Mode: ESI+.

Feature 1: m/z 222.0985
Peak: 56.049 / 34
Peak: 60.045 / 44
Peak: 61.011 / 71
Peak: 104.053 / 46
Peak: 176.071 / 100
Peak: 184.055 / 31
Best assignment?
Likely formula C9H19NOS2 ([M+H]+, ion C9H20NOS2+). A better scan would help confirm this. Estimated probability 0.74. RT = 7.2 min Energy setting: 50.
Peak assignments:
- 56.049: C3H6N+
- 60.045: C2H6NO+
- 61.011: C2H5S+
- 104.053: C4H10NS+
Structure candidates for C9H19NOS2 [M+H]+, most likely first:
- 0.14 CCCCSC(=O)C(N)CCSC (in silico)
- 0.86 other

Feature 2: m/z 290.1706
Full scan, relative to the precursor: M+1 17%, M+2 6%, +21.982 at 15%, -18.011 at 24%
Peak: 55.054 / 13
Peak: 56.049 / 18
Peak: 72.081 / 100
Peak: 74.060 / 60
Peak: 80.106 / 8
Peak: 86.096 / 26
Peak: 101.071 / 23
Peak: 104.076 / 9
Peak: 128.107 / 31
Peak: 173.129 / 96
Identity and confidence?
[M+H]+ of C12H23N3O5; a weak lead is Thr-Val-Ala, CC(NC(=O)C(NC(=O)C(N)C(C)O)C(C)C)C(=O)O or something close to it. Estimated probability 0.61. RT = 7.2 min Energy setting: 50.
Peak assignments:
- 55.054: C4H7+
- 56.049: C3H6N+
- 72.081: C4H10N+
- 74.060: C3H8NO+
- 86.096: C5H12N+
- 101.071: C4H9N2O+
- 128.107: C7H14NO+
- 173.129: C8H17N2O2+
Structure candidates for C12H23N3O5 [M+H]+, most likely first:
- 0.61 Thr-Val-Ala, CC(NC(=O)C(NC(=O)C(N)C(C)O)C(C)C)C(=O)O
- 0.39 other

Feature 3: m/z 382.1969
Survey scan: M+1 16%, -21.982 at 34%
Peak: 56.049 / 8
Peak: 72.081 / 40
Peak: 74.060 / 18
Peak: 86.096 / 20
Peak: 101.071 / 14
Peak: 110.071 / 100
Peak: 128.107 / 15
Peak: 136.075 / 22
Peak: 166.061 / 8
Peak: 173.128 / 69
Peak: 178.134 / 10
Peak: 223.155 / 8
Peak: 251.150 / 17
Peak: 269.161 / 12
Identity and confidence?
[M+H]+ of C18H27N3O6; a weak lead is Thr-Val-Tyr, CC(C)C(NC(=O)C(N)C(C)O)C(=O)NC(Cc1ccc(O)cc1)C(=O)O or something close to it. Estimated probability 0.52. RT = 7.2 min Energy setting: 50.
Peak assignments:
- 56.049: C3H6N+
- 72.081: C4H10N+
- 74.060: C3H8NO+
- 86.096: C5H12N+
- 101.071: C4H9N2O+
- 110.071: C5H8N3+
- 128.107: C7H14NO+
- 136.075: C8H10NO+
- 166.061: C7H8N3O2+
- 173.128: C8H17N2O2+
- 178.134: C10H16N3+
- 251.150: C14H21NO3+•
- 269.161: C14H23NO4+•
Structure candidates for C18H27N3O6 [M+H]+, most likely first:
- 0.36 Thr-Val-Tyr, CC(C)C(NC(=O)C(N)C(C)O)C(=O)NC(Cc1ccc(O)cc1)C(=O)O
- 0.64 other

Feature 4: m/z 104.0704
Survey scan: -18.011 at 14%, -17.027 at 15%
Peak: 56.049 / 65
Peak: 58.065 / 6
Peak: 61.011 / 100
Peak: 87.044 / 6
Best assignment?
Likely formula C4H9NO2 ([M+H]+, ion C4H10NO2+). Much of the strong signal is not assigned to this ion. RT = 7.2 min Energy setting: 50.

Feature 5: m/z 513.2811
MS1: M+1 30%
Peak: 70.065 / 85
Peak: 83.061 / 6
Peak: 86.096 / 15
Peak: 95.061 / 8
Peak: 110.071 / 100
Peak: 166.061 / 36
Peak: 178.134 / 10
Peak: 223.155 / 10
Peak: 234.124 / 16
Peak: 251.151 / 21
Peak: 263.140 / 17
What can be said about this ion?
[M+H]+ of C26H36N6O5; a weak lead is Angiotensin I/II (5-8), CCC(C)C(N)C(=O)NC(Cc1cnc[nH]1)C(=O)N1CCCC1C(=O)NC(Cc1ccccc1)C(=O)O or something close to it. Likely class: Polypeptides. Estimated probability 0.55. RT = 7.1 min Energy setting: 50.
Peak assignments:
- 70.065: C4H8N+
- 83.061: C4H7N2+
- 86.096: C5H12N+
- 95.061: C5H7N2+
- 110.071: C5H8N3+
- 166.061: C7H8N3O2+
- 178.134: C10H16N3+
- 223.155: C11H19N4O+
- 234.124: C12H16N3O2+
- 251.151: C12H19N4O2+
Structure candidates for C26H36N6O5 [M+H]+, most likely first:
- 0.55 Angiotensin I/II (5-8), CCC(C)C(N)C(=O)NC(Cc1cnc[nH]1)C(=O)N1CCCC1C(=O)NC(Cc1ccccc1)C(=O)O
- 0.05 CC(C)CC(N)C(=O)NC(Cc1cnc[nH]1)C(=O)N1CCCC1C(=O)NC(Cc1ccccc1)C(=O)O (in silico)
- 0.40 other

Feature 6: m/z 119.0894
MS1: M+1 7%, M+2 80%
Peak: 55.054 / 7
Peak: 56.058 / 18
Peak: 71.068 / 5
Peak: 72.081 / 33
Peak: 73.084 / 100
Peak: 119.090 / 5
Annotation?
Precursor loses CH2O2 to 73.084. No formula scored well. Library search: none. RT = 7.2 min Energy setting: 50.

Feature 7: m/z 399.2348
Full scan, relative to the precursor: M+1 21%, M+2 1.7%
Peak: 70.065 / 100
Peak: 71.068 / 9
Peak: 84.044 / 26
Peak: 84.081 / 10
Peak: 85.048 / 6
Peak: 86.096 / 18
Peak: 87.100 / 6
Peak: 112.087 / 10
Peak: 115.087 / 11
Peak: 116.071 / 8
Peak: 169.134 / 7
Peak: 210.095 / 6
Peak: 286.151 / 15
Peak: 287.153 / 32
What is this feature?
Likely formula C17H30N6O5 ([M+H]+, ion C17H31N6O5+). Estimated probability 0.82. RT = 7.2 min Energy setting: 50.
Peak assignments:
- 70.065: C4H8N+
- 84.044: C4H6NO+
- 84.081: C5H10N+
- 86.096: C5H12N+
- 112.087: C5H10N3+
- 115.087: C5H11N2O+
- 116.071: C5H10NO2+
- 169.134: C9H17N2O+
- 286.151: C11H20N5O4+

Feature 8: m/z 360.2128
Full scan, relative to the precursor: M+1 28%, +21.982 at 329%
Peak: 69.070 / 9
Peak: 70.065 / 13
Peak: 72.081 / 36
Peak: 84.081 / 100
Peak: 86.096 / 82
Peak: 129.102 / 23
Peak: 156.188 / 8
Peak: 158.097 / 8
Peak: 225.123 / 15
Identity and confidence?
[M+H]+ of C16H29N3O6; a weak lead is Ile-Val-Glu, CCC(C)C(N)C(=O)NC(C(=O)NC(CCC(=O)O)C(=O)O)C(C)C or something close to it. Estimated probability 0.50. RT = 7.2 min Energy setting: 50.
Peak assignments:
- 69.070: C5H9+
- 70.065: C4H8N+
- 72.081: C4H10N+
- 84.081: C5H10N+
- 86.096: C5H12N+
- 129.102: C6H13N2O+
- 158.097: C11H12N+
- 225.123: C11H17N2O3+

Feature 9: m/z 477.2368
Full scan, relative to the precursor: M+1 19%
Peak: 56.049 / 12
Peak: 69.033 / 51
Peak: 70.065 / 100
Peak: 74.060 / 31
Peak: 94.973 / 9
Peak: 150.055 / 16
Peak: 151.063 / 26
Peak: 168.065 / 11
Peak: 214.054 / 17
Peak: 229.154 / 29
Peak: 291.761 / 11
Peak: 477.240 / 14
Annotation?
Ion formula probably C20H35N4O9+. What was isolated is the M+2 isotope of that ion. Estimated probability 0.53. RT = 7.2 min Energy setting: 50.

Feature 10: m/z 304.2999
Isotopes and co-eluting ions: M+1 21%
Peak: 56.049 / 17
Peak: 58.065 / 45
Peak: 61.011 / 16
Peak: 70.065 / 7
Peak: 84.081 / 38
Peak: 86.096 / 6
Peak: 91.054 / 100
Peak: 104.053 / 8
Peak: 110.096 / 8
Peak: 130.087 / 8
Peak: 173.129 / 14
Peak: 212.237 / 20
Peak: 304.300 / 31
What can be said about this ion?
Likely Benzododecinium, CCCCCCCCCCCC[N+](C)(C)Cc1ccccc1 or a close isomer (C21H38N, [M]+). Estimated probability 0.89. RT = 7.2 min Energy setting: 50.
Peak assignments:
- 56.049: C3H6N+
- 58.065: C3H8N+
- 70.065: C4H8N+
- 84.081: C5H10N+
- 86.096: C5H12N+
- 91.054: C7H7+
- 110.096: C7H12N+
- 212.237: C14H30N+ (loss of C7H8)
- 304.300: precursor
Structure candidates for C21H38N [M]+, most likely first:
- 0.89 Benzododecinium, CCCCCCCCCCCC[N+](C)(C)Cc1ccccc1
- 0.11 other

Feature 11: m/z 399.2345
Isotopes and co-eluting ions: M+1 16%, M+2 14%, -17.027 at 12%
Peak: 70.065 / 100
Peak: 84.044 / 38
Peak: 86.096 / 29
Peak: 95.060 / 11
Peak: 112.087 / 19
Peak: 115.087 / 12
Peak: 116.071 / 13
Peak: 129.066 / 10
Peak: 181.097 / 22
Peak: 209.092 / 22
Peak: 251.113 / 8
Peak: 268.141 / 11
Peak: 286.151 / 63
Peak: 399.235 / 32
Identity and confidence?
[M+H]+ of C17H30N6O5; a weak lead is Pyroglutamylisoleucylarginine, CCC(C)C(NC(=O)C1CCC(=O)N1)C(=O)NC(CCCN=C(N)N)C(=O)O or something close to it. Estimated probability 0.62. RT = 7.2 min Energy setting: 50.
Peak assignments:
- 70.065: C4H8N+
- 84.044: C4H6NO+
- 86.096: C5H12N+
- 95.060: C5H7N2+
- 112.087: C5H10N3+
- 115.087: C5H11N2O+
- 116.071: C5H10NO2+
- 129.066: C5H9N2O2+
- 181.097: C9H13N2O2+
- 209.092: C10H13N2O3+
- 251.113: C11H15N4O3+
- 268.141: C11H18N5O3+
- 286.151: C11H20N5O4+
- 399.235: precursor

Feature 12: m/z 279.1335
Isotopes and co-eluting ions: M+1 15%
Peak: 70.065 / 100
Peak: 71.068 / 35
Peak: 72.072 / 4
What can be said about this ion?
Likely prolyltyrosine, O=C(O)C(Cc1ccc(O)cc1)NC(=O)C1CCCN1 or a close isomer (C14H18N2O4, [M+H]+). Likely class: Carboxylic acids and derivatives. Estimated probability 0.78. RT = 7.2 min Energy setting: 50.
Peak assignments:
- 70.065: C4H8N+
Structure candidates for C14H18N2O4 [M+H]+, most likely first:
- 0.78 prolyltyrosine, O=C(O)C(Cc1ccc(O)cc1)NC(=O)C1CCCN1
- 0.22 other

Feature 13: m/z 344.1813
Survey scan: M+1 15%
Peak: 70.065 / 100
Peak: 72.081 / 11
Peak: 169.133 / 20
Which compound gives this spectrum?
Likely Pro-Val-Glu, CC(C)C(NC(=O)C1CCCN1)C(=O)NC(CCC(=O)O)C(=O)O or a close isomer (C15H25N3O6, [M+H]+). Estimated probability 0.73. RT = 7.2 min Energy setting: 50.
Peak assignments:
- 70.065: C4H8N+
- 72.081: C4H10N+
- 169.133: C9H17N2O+
Structure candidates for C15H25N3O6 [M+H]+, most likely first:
- 0.73 Pro-Val-Glu, CC(C)C(NC(=O)C1CCCN1)C(=O)NC(CCC(=O)O)C(=O)O
- 0.27 other

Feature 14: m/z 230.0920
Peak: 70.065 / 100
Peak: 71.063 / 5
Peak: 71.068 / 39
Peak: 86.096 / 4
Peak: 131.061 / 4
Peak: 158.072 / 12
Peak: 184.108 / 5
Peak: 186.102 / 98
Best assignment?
Ion formula probably C12H12N3O2+. Estimated probability 0.55. The spectrum may be mixed. RT = 7.3 min Energy setting: 50.
Peak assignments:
- 70.065: C4H8N+
- 131.061: C8H7N2+ (loss of C4H5NO2)
- 158.072: C9H8N3+ (loss of C3H4O2)
- 186.102: C11H12N3+ (loss of CO2)

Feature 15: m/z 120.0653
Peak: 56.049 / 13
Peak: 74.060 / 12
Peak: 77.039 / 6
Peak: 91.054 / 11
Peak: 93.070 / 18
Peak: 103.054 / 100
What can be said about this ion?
Ion formula C4H10NO3+; adduct and structure open. The spectrum may be mixed. RT = 7.2 min Energy setting: 50.

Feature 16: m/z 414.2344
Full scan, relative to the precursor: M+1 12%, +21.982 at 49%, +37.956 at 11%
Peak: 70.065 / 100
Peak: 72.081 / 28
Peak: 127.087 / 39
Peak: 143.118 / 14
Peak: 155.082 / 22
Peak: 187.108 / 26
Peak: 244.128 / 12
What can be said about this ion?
[M+H]+ of C18H31N5O6; a weak lead is CC(N)C(=O)NC(C(=O)NCC(=O)N1CCCC1C(=O)NC(C)C(=O)O)C(C)C or something close to it. Likely class: Polypeptides. Estimated probability 0.51. RT = 7.2 min Energy setting: 50.
Peak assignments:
- 70.065: C4H8N+
- 72.081: C4H10N+
- 127.087: C6H11N2O+
- 143.118: C7H15N2O+
- 155.082: C7H11N2O2+
- 187.108: C8H15N2O3+
Structure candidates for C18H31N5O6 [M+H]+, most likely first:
- 0.39 CC(N)C(=O)NC(C(=O)NCC(=O)N1CCCC1C(=O)NC(C)C(=O)O)C(C)C
- 0.03 CC(NC(=O)C1CCCN1C(=O)CNC(=O)C(C)NC(=O)C(N)C(C)C)C(=O)O (in silico)
- 0.58 other

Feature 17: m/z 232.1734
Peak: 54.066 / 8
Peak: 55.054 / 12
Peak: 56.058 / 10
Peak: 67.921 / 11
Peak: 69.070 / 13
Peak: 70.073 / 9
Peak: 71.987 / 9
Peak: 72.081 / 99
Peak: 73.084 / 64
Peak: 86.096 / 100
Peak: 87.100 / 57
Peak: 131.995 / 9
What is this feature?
[M+H]+ of C11H22N2O3; a weak lead is ValylIsoleucine, CCC(C)C(NC(=O)C(N)C(C)C)C(=O)O or something close to it. Likely class: Carboxylic acids and derivatives. What was isolated is the M+1 isotope of that ion. Estimated probability 0.51. RT = 7.1 min Energy setting: 50.

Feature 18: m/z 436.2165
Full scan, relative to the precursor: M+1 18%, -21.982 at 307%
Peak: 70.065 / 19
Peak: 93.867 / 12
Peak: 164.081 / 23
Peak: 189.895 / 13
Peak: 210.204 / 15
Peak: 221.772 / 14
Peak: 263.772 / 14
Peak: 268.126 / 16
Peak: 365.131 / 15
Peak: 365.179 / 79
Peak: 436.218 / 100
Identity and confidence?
Ion formula probably C18H31N5NaO6+. Estimated probability 0.73. RT = 7.2 min Energy setting: 50.
Peak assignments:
- 70.065: C4H8N+
- 164.081: C8H10N3O+
- 268.126: C10H19N3NaO4+
- 365.131: C13H20N5NaO6+•
- 365.179: C15H26N4NaO5+ (loss of C3H5NO)
- 436.218: precursor

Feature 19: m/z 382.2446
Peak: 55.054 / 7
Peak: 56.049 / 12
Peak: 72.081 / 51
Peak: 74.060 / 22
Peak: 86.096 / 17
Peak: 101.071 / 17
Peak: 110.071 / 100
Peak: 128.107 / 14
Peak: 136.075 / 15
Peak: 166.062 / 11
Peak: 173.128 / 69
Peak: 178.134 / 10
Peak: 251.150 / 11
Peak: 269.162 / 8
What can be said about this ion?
[M+H]+ of C18H31N5O4; a weak lead is CCC(C)C(N)C(=O)NC(Cc1cnc[nH]1)C(=O)NC(CC(C)C)C(=O)O or something close to it. Likely class: Polypeptides. Estimated probability 0.51. The spectrum may be mixed. RT = 7.2 min Energy setting: 50.
Peak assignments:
- 55.054: C4H7+
- 56.049: C3H6N+
- 72.081: C4H10N+
- 74.060: C3H8NO+
- 86.096: C5H12N+
- 101.071: C4H9N2O+
- 110.071: C5H8N3+
- 128.107: C7H14NO+
- 136.075: C8H10NO+
- 166.062: C7H8N3O2+
- 173.128: C8H17N2O2+
- 178.134: C10H16N3+
- 251.150: C12H19N4O2+

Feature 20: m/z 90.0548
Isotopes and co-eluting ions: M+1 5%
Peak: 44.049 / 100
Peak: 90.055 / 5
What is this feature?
Likely formula C3H7NO2 ([M+H]+, ion C3H8NO2+). Estimated probability 0.76. RT = 7.2 min Energy setting: 50.
Peak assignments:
- 44.049: C2H6N+ (loss of CH2O2)
- 90.055: precursor
Structure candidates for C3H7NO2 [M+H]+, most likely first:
- 0.34 Alanine, CC(N)C(=O)O
- 0.03 Sarcosine, CNCC(=O)O
- 0.63 other

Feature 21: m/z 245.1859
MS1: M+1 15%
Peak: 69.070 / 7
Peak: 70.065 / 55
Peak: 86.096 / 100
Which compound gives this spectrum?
[M+H]+ of C12H24N2O3; a weak lead is H-Leu-Ile-OH, CCC(C)C(NC(=O)C(N)CC(C)C)C(=O)O or something close to it. Likely class: Carboxylic acids and derivatives. Estimated probability 0.57. RT = 7.2 min Energy setting: 50.
Peak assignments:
- 69.070: C5H9+
- 70.065: C4H8N+
- 86.096: C5H12N+

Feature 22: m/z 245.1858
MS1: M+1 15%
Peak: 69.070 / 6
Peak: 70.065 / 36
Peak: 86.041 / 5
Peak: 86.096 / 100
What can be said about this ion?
[M+H]+ of C12H24N2O3; a weak lead is H-Leu-Ile-OH, CCC(C)C(NC(=O)C(N)CC(C)C)C(=O)O or something close to it. Likely class: Carboxylic acids and derivatives. Estimated probability 0.57. RT = 7.2 min Energy setting: 50.
Peak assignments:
- 69.070: C5H9+
- 70.065: C4H8N+
- 86.096: C5H12N+

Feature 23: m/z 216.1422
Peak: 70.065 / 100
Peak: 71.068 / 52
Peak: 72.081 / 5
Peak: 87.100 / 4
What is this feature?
Likely H-Pro-Val-OH, CC(C)C(NC(=O)C1CCCN1)C(=O)O or a close isomer (C10H18N2O3, [M+H]+). Likely class: Carboxylic acids and derivatives. What was isolated is the M+1 isotope of that ion. Estimated probability 0.73. RT = 7.2 min Energy setting: 50.

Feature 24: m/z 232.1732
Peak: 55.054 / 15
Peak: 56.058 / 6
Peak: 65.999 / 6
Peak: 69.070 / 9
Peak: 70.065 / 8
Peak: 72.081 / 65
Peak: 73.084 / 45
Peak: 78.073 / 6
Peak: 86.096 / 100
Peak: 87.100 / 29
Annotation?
[M+H]+ of C11H22N2O3; a weak lead is ValylIsoleucine, CCC(C)C(NC(=O)C(N)C(C)C)C(=O)O or something close to it. Likely class: Carboxylic acids and derivatives. What was isolated is the M+1 isotope of that ion. Estimated probability 0.51. RT = 7.2 min Energy setting: 50.

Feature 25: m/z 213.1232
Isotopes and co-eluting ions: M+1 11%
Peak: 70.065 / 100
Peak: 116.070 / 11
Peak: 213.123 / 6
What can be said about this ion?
[M+H]+ of C10H16N2O3; a weak lead is Pro-Pro, O=C(O)C1CCCN1C(=O)C1CCCN1 or something close to it. Likely class: Carboxylic acids and derivatives. Estimated probability 0.60. RT = 7.2 min Energy setting: 50.
Peak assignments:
- 70.065: C4H8N+
- 116.070: C5H10NO2+ (loss of C5H7NO)
- 213.123: precursor
Structure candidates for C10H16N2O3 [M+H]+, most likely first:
- 0.60 Pro-Pro, O=C(O)C1CCCN1C(=O)C1CCCN1
- 0.40 other

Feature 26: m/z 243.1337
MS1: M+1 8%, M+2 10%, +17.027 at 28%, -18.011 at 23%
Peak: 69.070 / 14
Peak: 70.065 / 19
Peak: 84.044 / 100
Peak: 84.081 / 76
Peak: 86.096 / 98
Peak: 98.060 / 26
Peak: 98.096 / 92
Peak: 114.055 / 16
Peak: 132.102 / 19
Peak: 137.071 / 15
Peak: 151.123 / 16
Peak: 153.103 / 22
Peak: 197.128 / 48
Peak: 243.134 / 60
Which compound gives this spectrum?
Ion formula C11H19N2O4+; adduct and structure open. A better scan would help confirm this. Estimated probability 0.97. RT = 7.1 min Energy setting: 50.
Peak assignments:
- 69.070: C5H9+
- 70.065: C4H8N+
- 84.044: C4H6NO+
- 84.081: C5H10N+
- 86.096: C5H12N+
- 98.060: C5H8NO+
- 98.096: C6H12N+
- 114.055: C5H8NO2+
- 132.102: C6H14NO2+
- 137.071: C7H9N2O+
- 151.123: C9H15N2+ (loss of C2H4O4)
- 153.103: C8H13N2O+ (loss of C3H6O3)
- 197.128: C10H17N2O2+ (loss of CH2O2)
- 243.134: precursor

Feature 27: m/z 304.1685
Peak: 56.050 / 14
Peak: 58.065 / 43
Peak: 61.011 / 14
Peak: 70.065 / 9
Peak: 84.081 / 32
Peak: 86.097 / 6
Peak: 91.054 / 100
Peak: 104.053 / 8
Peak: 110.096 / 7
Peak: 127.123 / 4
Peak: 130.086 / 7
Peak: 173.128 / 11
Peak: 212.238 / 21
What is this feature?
Ranked ion formulas (unconfirmed): C13H26N3O3S+ (79% of fragment height); C21H22NO+ (56% of fragment height). The first would be C13H25N3O3S as [M+H]+. If C13H26N3O3S+: main product ions: 173.128 C8H17N2O2+, 130.086 C6H12NO2+, 127.123 C7H15N2+, 110.096 C7H12N+, 104.053 C4H10NS+, 91.054 C7H7+, 86.097 C5H12N+, 84.081 C5H10N+, 70.065 C4H8N+, 61.011 C2H5S+, 58.065 C3H8N+, 56.050 C3H6N+. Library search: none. The spectrum may be mixed. RT = 7.2 min Energy setting: 50.

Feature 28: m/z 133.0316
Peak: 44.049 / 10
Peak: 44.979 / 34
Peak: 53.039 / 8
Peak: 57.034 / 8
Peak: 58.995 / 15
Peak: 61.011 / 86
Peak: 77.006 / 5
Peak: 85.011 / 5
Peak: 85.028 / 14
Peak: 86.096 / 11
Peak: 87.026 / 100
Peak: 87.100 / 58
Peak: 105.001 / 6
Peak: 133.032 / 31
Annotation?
Precursor loses CH2O2 to 87.026. Small ions: 85.028 C4H5O2+, 57.034 C3H5O+, 53.039 C4H5+. No formula scored well. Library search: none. The spectrum may be mixed. RT = 7.3 min Energy setting: 50.

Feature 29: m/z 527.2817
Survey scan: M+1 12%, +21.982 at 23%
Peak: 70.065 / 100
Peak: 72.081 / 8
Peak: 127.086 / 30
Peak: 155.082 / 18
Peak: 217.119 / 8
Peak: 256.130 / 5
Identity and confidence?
Ion formula probably C23H39N6O8+. Likely class: Polypeptides. Estimated probability 0.70. RT = 7.2 min Energy setting: 50.
Peak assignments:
- 70.065: C4H8N+
- 72.081: C4H10N+
- 127.086: C6H11N2O+
- 155.082: C7H11N2O2+
- 217.119: C10H13N6+

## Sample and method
Organism: Escherichia coli
Acquired on: Thermo Orbitrap Exploris 240
Dose: 4x MIC
Strain: clinical isolate
Time: 0 h
Material: culture supernatant
Data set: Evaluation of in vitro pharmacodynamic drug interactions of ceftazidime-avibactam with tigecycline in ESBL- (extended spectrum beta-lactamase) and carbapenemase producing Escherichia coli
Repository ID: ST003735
